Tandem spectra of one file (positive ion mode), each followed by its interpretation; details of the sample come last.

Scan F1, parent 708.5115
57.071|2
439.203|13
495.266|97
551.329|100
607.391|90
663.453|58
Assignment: Neutral losses: C2H7N to 663.453. Tentative formulas, best first: C44H71NO4P+ 0.10. RT = 8.3 min

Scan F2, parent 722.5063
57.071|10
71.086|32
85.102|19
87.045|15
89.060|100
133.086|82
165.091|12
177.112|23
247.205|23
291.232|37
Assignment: [M+NH4]+ of C37H68O12; a weak lead is CCCCCCCCCc1ccc(OCCOCCOCCOCCOCCOCCOCCOCCOCCOCCOCCO)cc1 or something close to it. Class: Phenol ethers. Confidence 0.52. RT = 8.5 min.
Assigned peaks: 57.071 = C4H9+; 71.086 = C5H11+; 85.102 = C6H13+; 87.045 = C4H7O2+; 89.060 = C4H9O2+; 133.086 = C6H13O3+; 165.091 = C10H13O2+; 177.112 = C8H17O4+; 247.205 = C17H27O+; 291.232 = C19H31O2+
Possible structures for C37H68O12 [M+NH4]+ (probability): CCCCCCCCCc1ccc(OCCOCCOCCOCCOCCOCCOCCOCCOCCOCCOCCO)cc1, p=37%; CCCCCCC(C)(C)c1ccc(OCCOCCOCCOCCOCCOCCOCCOCCOCCOCCOCCO)cc1, p=11%; CCC(C)CCC(CC)c1ccc(OCCOCCOCCOCCOCCOCCOCCOCCOCCOCCOCCO)cc1, p=6%; not listed, p=46%

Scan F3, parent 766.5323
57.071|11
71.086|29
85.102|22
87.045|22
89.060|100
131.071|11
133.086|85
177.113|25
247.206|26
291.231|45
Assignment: [M+NH4]+ of C39H72O13; a weak lead is CCCCCCCCCc1ccc(OCCOCCOCCOCCOCCOCCOCCOCCOCCOCCOCCOCCO)cc1 or something close to it. Class: Phenol ethers. Confidence 0.53. RT = 8.5 min.
Assigned peaks: 57.071 = C4H9+; 71.086 = C5H11+; 85.102 = C6H13+; 87.045 = C4H7O2+; 89.060 = C4H9O2+; 131.071 = C6H11O3+; 133.086 = C6H13O3+; 177.113 = C8H17O4+; 247.206 = C17H27O+; 291.231 = C19H31O2+
Possible structures for C39H72O13 [M+NH4]+ (probability): CCCCCCCCCc1ccc(OCCOCCOCCOCCOCCOCCOCCOCCOCCOCCOCCOCCO)cc1, p=34%; CCCCCCC(C)(C)c1ccc(OCCOCCOCCOCCOCCOCCOCCOCCOCCOCCOCCOCCO)cc1, p=10%; CCC(C)CCC(CC)c1ccc(OCCOCCOCCOCCOCCOCCOCCOCCOCCOCCOCCOCCO)cc1, p=6%; CCCCC(CCCC)c1ccc(OCCOCCOCCOCCOCCOCCOCCOCCOCCOCCOCCOCCO)cc1, p=3%; not listed, p=47%

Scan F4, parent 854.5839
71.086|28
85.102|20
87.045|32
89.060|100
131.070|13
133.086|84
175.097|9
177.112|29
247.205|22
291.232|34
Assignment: [M+NH4]+ of C43H80O15; a weak lead is CCCCCCCCCc1ccc(OCCOCCOCCOCCOCCOCCOCCOCCOCCOCCOCCOCCOCCOCCO)cc1 or something close to it. Class: Phenol ethers. Confidence 0.52. RT = 8.4 min.
Assigned peaks: 71.086 = C5H11+; 85.102 = C6H13+; 87.045 = C4H7O2+; 89.060 = C4H9O2+; 131.070 = C6H11O3+; 133.086 = C6H13O3+; 175.097 = C8H15O4+; 177.112 = C8H17O4+; 247.205 = C17H27O+; 291.232 = C19H31O2+
Possible structures for C43H80O15 [M+NH4]+ (probability): CCCCCCCCCc1ccc(OCCOCCOCCOCCOCCOCCOCCOCCOCCOCCOCCOCCOCCOCCO)cc1, p=33%; CCC(C)CCC(CC)c1ccc(OCCOCCOCCOCCOCCOCCOCCOCCOCCOCCOCCOCCOCCOCCO)cc1, p=6%; CCCCCCC(C)(C)c1ccc(OCCOCCOCCOCCOCCOCCOCCOCCOCCOCCOCCOCCOCCOCCO)cc1, p=4%; not listed, p=57%

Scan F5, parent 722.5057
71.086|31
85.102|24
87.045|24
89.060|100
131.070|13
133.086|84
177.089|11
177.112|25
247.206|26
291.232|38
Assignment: [M+NH4]+ of C37H68O12; a weak lead is CCCCCCCCCc1ccc(OCCOCCOCCOCCOCCOCCOCCOCCOCCOCCOCCO)cc1 or something close to it. Class: Phenol ethers. Confidence 0.52. RT = 8.4 min.
Assigned peaks: 71.086 = C5H11+; 85.102 = C6H13+; 87.045 = C4H7O2+; 89.060 = C4H9O2+; 131.070 = C6H11O3+; 133.086 = C6H13O3+; 177.112 = C8H17O4+; 247.206 = C17H27O+; 291.232 = C19H31O2+
Possible structures for C37H68O12 [M+NH4]+ (probability): CCCCCCCCCc1ccc(OCCOCCOCCOCCOCCOCCOCCOCCOCCOCCOCCO)cc1, p=37%; CCCCCCC(C)(C)c1ccc(OCCOCCOCCOCCOCCOCCOCCOCCOCCOCCOCCO)cc1, p=11%; CCC(C)CCC(CC)c1ccc(OCCOCCOCCOCCOCCOCCOCCOCCOCCOCCOCCO)cc1, p=6%; not listed, p=46%

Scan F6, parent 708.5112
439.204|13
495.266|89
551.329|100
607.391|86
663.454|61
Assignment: Neutral losses: C2H7N to 663.454. Tentative formulas, best first: C44H71NO4P+ 0.11. RT = 8.4 min

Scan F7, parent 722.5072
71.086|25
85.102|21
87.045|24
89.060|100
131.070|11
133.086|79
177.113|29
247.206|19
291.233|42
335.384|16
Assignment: [M+NH4]+ of C37H68O12; a weak lead is CCCCCCCCCc1ccc(OCCOCCOCCOCCOCCOCCOCCOCCOCCOCCOCCO)cc1 or something close to it. Class: Phenol ethers. Confidence 0.52. RT = 8.5 min.
Assigned peaks: 71.086 = C5H11+; 85.102 = C6H13+; 87.045 = C4H7O2+; 89.060 = C4H9O2+; 131.070 = C6H11O3+; 133.086 = C6H13O3+; 177.113 = C8H17O4+; 247.206 = C17H27O+; 291.233 = C19H31O2+
Possible structures for C37H68O12 [M+NH4]+ (probability): CCCCCCCCCc1ccc(OCCOCCOCCOCCOCCOCCOCCOCCOCCOCCOCCO)cc1, p=37%; CCCCCCC(C)(C)c1ccc(OCCOCCOCCOCCOCCOCCOCCOCCOCCOCCOCCO)cc1, p=11%; CCC(C)CCC(CC)c1ccc(OCCOCCOCCOCCOCCOCCOCCOCCOCCOCCOCCO)cc1, p=6%; not listed, p=46%

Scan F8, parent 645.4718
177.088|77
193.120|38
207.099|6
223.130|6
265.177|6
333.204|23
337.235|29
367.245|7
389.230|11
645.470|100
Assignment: C37H66NaO7+; most likely C37H66O7 as [M+Na]+. No structure assigned. This scan alone may not settle the call. Confidence 0.83. RT = 8.3 min.
Assigned peaks: 177.088 = C9H14NaO2+; 193.120 = C10H18NaO2+; 207.099 = C10H16NaO3+; 223.130 = C11H20NaO3+; 265.177 = C14H26NaO3+; 333.204 = C18H30NaO4+; 337.235 = C18H34NaO4+; 367.245 = C19H36NaO5+; 389.230 = C21H34NaO5+; 645.470 = C37H66NaO7+ (precursor)

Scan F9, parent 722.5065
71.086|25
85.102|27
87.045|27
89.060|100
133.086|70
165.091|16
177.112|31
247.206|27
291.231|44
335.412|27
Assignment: [M+NH4]+ of C37H68O12; a weak lead is CCCCCCCCCc1ccc(OCCOCCOCCOCCOCCOCCOCCOCCOCCOCCOCCO)cc1 or something close to it. Class: Phenol ethers. Confidence 0.52. RT = 8.5 min.
Assigned peaks: 71.086 = C5H11+; 85.102 = C6H13+; 87.045 = C4H7O2+; 89.060 = C4H9O2+; 133.086 = C6H13O3+; 165.091 = C10H13O2+; 177.112 = C8H17O4+; 247.206 = C17H27O+; 291.231 = C19H31O2+
Possible structures for C37H68O12 [M+NH4]+ (probability): CCCCCCCCCc1ccc(OCCOCCOCCOCCOCCOCCOCCOCCOCCOCCOCCO)cc1, p=37%; CCCCCCC(C)(C)c1ccc(OCCOCCOCCOCCOCCOCCOCCOCCOCCOCCOCCO)cc1, p=11%; CCC(C)CCC(CC)c1ccc(OCCOCCOCCOCCOCCOCCOCCOCCOCCOCCOCCO)cc1, p=6%; not listed, p=46%

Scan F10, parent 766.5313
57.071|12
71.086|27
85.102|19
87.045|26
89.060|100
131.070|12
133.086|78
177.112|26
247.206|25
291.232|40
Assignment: [M+NH4]+ of C39H72O13; a weak lead is CCCCCCCCCc1ccc(OCCOCCOCCOCCOCCOCCOCCOCCOCCOCCOCCOCCO)cc1 or something close to it. Confidence 0.52. RT = 8.5 min.
Assigned peaks: 57.071 = C4H9+; 71.086 = C5H11+; 85.102 = C6H13+; 87.045 = C4H7O2+; 89.060 = C4H9O2+; 131.070 = C6H11O3+; 133.086 = C6H13O3+; 177.112 = C8H17O4+; 247.206 = C17H27O+; 291.232 = C19H31O2+
Possible structures for C39H72O13 [M+NH4]+ (probability): CCCCCCCCCc1ccc(OCCOCCOCCOCCOCCOCCOCCOCCOCCOCCOCCOCCO)cc1, p=33%; CCCCCCC(C)(C)c1ccc(OCCOCCOCCOCCOCCOCCOCCOCCOCCOCCOCCOCCO)cc1, p=4%; not listed, p=63%

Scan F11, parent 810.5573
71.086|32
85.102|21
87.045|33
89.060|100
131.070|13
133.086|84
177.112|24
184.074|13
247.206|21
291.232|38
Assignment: [M+NH4]+ of C41H76O14; a weak lead is CCCCCCCCCc1ccc(OCCOCCOCCOCCOCCOCCOCCOCCOCCOCCOCCOCCOCCO)cc1 or something close to it. Confidence 0.52. RT = 8.5 min.
Assigned peaks: 71.086 = C5H11+; 85.102 = C6H13+; 87.045 = C4H7O2+; 89.060 = C4H9O2+; 131.070 = C6H11O3+; 133.086 = C6H13O3+; 177.112 = C8H17O4+; 184.074 = C9H12O4+•; 247.206 = C17H27O+; 291.232 = C19H31O2+
Possible structures for C41H76O14 [M+NH4]+ (probability): CCCCCCCCCc1ccc(OCCOCCOCCOCCOCCOCCOCCOCCOCCOCCOCCOCCOCCO)cc1, p=23%; CCCCCCC(C)(C)c1ccc(OCCOCCOCCOCCOCCOCCOCCOCCOCCOCCOCCOCCOCCO)cc1, p=5%; CCC(C)CCC(CC)c1ccc(OCCOCCOCCOCCOCCOCCOCCOCCOCCOCCOCCOCCOCCO)cc1, p=5%; CCCCCC(C)(CC)c1ccc(OCCOCCOCCOCCOCCOCCOCCOCCOCCOCCOCCOCCOCCO)cc1, p=3%; not listed, p=64%

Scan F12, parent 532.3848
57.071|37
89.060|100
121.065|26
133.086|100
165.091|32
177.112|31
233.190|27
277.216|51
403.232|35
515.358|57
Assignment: [M+NH4]+ of C28H50O8, probably CC(C)(C)CC(C)(C)c1ccc(OCCOCCOCCOCCOCCOCCOCCO)cc1. Class: Benzene and substituted derivatives. Confidence 0.77. RT = 8.2 min.
Assigned peaks: 57.071 = C4H9+ from *C(C)(C)C; 121.065 = C8H9O+; 165.091 = C10H13O2+; 233.190 = C16H25O+ from *CCOc1ccc(C(C)(C)CC(C)(C)C)cc1; 277.216 = C18H29O2+ from *CCOCCOc1ccc(C(C)(C)CC(C)(C)C)cc1; 403.232 = C20H35O8+ from *c1ccc(OCCOCCOCCOCCOCCOCCOCCO)cc1; 515.358 = C28H51O8+ (loss of NH3)
Possible structures for C28H50O8 [M+NH4]+ (probability): CC(C)(C)CC(C)(C)c1ccc(OCCOCCOCCOCCOCCOCCOCCO)cc1, p=77%; not listed, p=23%

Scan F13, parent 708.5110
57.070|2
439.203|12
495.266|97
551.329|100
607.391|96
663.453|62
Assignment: Neutral losses: C2H7N to 663.453. Tentative formulas, best first: C44H71NO4P+ 0.11. RT = 8.4 min

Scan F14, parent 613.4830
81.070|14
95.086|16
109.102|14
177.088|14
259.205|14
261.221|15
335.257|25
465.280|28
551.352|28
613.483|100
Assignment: The ion is C39H65O5+. Class: Glycerolipids. Confidence 1.00. RT = 8.3 min.
Assigned peaks: 81.070 = C6H9+; 95.086 = C7H11+; 109.102 = C8H13+; 261.221 = C18H29O+; 335.257 = C21H35O3+; 613.483 = C39H65O5+ (precursor)

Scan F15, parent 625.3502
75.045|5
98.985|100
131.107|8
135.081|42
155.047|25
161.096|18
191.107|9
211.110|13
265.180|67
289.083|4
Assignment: Tentative composition C33H54O9P+. Confidence 0.72. RT = 8.4 min.
Assigned peaks: 75.045 = C3H7O2+; 98.985 = H4O4P+; 131.107 = C7H15O2+; 135.081 = C9H11O+; 155.047 = C4H12O4P+; 161.096 = C11H13O+; 191.107 = C12H15O2+; 211.110 = C8H20O4P+; 265.180 = C16H25O3+

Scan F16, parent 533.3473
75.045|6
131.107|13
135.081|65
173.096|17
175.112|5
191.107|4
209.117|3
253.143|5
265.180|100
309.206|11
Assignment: [M+H]+ of C31H48O7, probably CCCCOCCOCC(O)COc1ccc(C(C)(C)c2ccc(OCC(O)COCCCC)cc2)cc1. Class: Benzene and substituted derivatives. Confidence 0.74. RT = 8.4 min.
Assigned peaks: 75.045 = C3H7O2+; 131.107 = C7H15O2+; 135.081 = C9H11O+; 173.096 = C12H13O+; 175.112 = C12H15O+; 253.143 = C14H21O4+; 265.180 = C16H25O3+ from *C(C)(C)c1ccc(OCC(O)COCCCC)cc1; 309.206 = C18H29O4+ from *C(C)(C)c1ccc(OCC(O)COCCOCCCC)cc1
Possible structures for C31H48O7 [M+H]+ (probability): CCCCOCCOCC(O)COc1ccc(C(C)(C)c2ccc(OCC(O)COCCCC)cc2)cc1, p=74%; not listed, p=26%

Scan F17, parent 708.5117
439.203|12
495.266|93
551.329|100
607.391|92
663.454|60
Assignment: Neutral losses: C2H7N to 663.454. Tentative formulas, best first: C44H71NO4P+ 0.10. RT = 8.3 min

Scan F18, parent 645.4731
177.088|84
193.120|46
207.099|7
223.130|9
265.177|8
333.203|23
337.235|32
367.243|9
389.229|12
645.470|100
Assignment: Tentative composition C37H66NaO7+. This scan alone may not settle the call. Confidence 0.72. RT = 8.3 min.
Assigned peaks: 177.088 = C9H14NaO2+; 193.120 = C10H18NaO2+; 207.099 = C10H16NaO3+; 223.130 = C11H20NaO3+; 265.177 = C14H26NaO3+; 333.203 = C18H30NaO4+; 337.235 = C18H34NaO4+; 389.229 = C21H34NaO5+; 645.470 = C37H66NaO7+ (precursor)

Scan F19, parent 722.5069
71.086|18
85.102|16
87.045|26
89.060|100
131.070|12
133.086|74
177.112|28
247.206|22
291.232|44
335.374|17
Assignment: [M+NH4]+ of C37H68O12; a weak lead is CCCCCCCCCc1ccc(OCCOCCOCCOCCOCCOCCOCCOCCOCCOCCOCCO)cc1 or something close to it. Class: Phenol ethers. Confidence 0.52. RT = 8.5 min.
Assigned peaks: 71.086 = C5H11+; 85.102 = C6H13+; 87.045 = C4H7O2+; 89.060 = C4H9O2+; 131.070 = C6H11O3+; 133.086 = C6H13O3+; 177.112 = C8H17O4+; 247.206 = C17H27O+; 291.232 = C19H31O2+
Possible structures for C37H68O12 [M+NH4]+ (probability): CCCCCCCCCc1ccc(OCCOCCOCCOCCOCCOCCOCCOCCOCCOCCOCCO)cc1, p=37%; CCCCCCC(C)(C)c1ccc(OCCOCCOCCOCCOCCOCCOCCOCCOCCOCCOCCO)cc1, p=11%; CCC(C)CCC(CC)c1ccc(OCCOCCOCCOCCOCCOCCOCCOCCOCCOCCOCCO)cc1, p=6%; not listed, p=46%

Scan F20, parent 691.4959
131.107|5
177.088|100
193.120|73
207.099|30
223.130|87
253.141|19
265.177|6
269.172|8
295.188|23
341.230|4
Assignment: Unassigned. RT = 8.4 min

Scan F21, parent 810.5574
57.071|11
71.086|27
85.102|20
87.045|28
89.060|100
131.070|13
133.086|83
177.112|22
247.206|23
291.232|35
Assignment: [M+NH4]+ of C41H76O14; a weak lead is CCCCCCCCCc1ccc(OCCOCCOCCOCCOCCOCCOCCOCCOCCOCCOCCOCCOCCO)cc1 or something close to it. Confidence 0.52. RT = 8.4 min.
Assigned peaks: 57.071 = C4H9+; 71.086 = C5H11+; 85.102 = C6H13+; 87.045 = C4H7O2+; 89.060 = C4H9O2+; 131.070 = C6H11O3+; 133.086 = C6H13O3+; 177.112 = C8H17O4+; 247.206 = C17H27O+; 291.232 = C19H31O2+
Possible structures for C41H76O14 [M+NH4]+ (probability): CCCCCCCCCc1ccc(OCCOCCOCCOCCOCCOCCOCCOCCOCCOCCOCCOCCOCCO)cc1, p=23%; CCCCCCC(C)(C)c1ccc(OCCOCCOCCOCCOCCOCCOCCOCCOCCOCCOCCOCCOCCO)cc1, p=5%; CCC(C)CCC(CC)c1ccc(OCCOCCOCCOCCOCCOCCOCCOCCOCCOCCOCCOCCOCCO)cc1, p=5%; CCCCCC(C)(CC)c1ccc(OCCOCCOCCOCCOCCOCCOCCOCCOCCOCCOCCOCCOCCO)cc1, p=3%; not listed, p=64%

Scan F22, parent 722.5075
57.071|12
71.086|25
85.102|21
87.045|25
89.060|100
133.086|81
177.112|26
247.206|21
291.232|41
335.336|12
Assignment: [M+NH4]+ of C37H68O12; a weak lead is CCCCCCCCCc1ccc(OCCOCCOCCOCCOCCOCCOCCOCCOCCOCCOCCO)cc1 or something close to it. Class: Phenol ethers. Confidence 0.52. RT = 8.5 min.
Assigned peaks: 57.071 = C4H9+; 71.086 = C5H11+; 85.102 = C6H13+; 87.045 = C4H7O2+; 89.060 = C4H9O2+; 133.086 = C6H13O3+; 177.112 = C8H17O4+; 247.206 = C17H27O+; 291.232 = C19H31O2+
Possible structures for C37H68O12 [M+NH4]+ (probability): CCCCCCCCCc1ccc(OCCOCCOCCOCCOCCOCCOCCOCCOCCOCCOCCO)cc1, p=37%; CCCCCCC(C)(C)c1ccc(OCCOCCOCCOCCOCCOCCOCCOCCOCCOCCOCCO)cc1, p=11%; CCC(C)CCC(CC)c1ccc(OCCOCCOCCOCCOCCOCCOCCOCCOCCOCCOCCO)cc1, p=6%; not listed, p=46%

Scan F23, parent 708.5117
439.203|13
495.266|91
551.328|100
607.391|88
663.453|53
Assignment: Neutral losses: C2H7N to 663.453. Tentative formulas, best first: C44H71NO4P+ 0.11. RT = 8.3 min

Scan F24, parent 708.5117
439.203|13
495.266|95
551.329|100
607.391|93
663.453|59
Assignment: Neutral losses: C2H7N to 663.453. Tentative formulas, best first: C44H71NO4P+ 0.12. RT = 8.2 min

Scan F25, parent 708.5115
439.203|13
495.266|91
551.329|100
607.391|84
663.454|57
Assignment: Neutral losses: C2H7N to 663.454. Tentative formulas, best first: C44H71NO4P+ 0.10. RT = 8.4 min

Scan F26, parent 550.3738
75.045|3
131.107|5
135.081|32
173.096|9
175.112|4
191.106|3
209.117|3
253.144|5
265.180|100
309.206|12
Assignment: Tentatively CCCCOCCOCC(O)COc1ccc(C(C)(C)c2ccc(OCC(O)COCCCC)cc2)cc1 (C31H48O7, [M+NH4]+). Class: Benzene and substituted derivatives. Confidence 0.65. RT = 8.4 min.
Assigned peaks: 131.107 = C7H15O2+; 135.081 = C9H11O+; 173.096 = C12H13O+; 253.144 = C14H21O4+; 265.180 = C16H25O3+; 309.206 = C18H29O4+
Possible structures for C31H48O7 [M+NH4]+ (probability): CCCCOCCOCC(O)COc1ccc(C(C)(C)c2ccc(OCC(O)COCCCC)cc2)cc1, p=65%; CC(C)COCCOCC(O)COc1ccc(C(C)(C)c2ccc(OCC(O)COCC(C)C)cc2)cc1 (in silico), p=3%; not listed, p=32%

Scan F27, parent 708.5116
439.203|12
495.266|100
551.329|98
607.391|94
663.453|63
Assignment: Neutral losses: C2H7N to 663.453. Tentative formulas, best first: C44H71NO4P+ 0.10. RT = 8.4 min

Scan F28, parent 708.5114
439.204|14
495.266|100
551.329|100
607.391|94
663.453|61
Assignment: Neutral losses: C2H7N to 663.453. Tentative formulas, best first: C44H71NO4P+ 0.09. RT = 8.3 min

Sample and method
Species: Cercis canadensis
Instrument: Orbitrap Fusion
Sample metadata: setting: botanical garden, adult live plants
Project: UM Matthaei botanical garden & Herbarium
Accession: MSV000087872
